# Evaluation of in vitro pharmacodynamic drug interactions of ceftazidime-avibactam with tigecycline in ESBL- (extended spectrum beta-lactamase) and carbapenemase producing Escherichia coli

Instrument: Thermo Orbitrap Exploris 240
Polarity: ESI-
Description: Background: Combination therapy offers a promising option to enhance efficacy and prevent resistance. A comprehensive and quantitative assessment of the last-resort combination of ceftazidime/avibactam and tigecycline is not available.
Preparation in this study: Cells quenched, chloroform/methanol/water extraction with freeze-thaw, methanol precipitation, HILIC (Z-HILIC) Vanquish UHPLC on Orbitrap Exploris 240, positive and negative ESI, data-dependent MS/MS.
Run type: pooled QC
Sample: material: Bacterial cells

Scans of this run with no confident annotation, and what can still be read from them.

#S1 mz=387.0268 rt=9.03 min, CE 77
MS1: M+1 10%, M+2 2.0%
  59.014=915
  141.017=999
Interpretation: Probably not a sample metabolite as such: salt cluster ion, C10H15O10Na4-.

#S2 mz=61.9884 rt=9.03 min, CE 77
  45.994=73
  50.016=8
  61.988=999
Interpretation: Composition NO3-; not identified further. Possibly formed in the source.

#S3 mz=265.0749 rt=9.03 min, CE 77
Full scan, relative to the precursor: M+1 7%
  56.962=120
  59.014=999 [C2H3O2-]
  114.775=128
  159.268=149
Interpretation: Composition C10H17O6S-; not identified further. A better scan would help confirm this.
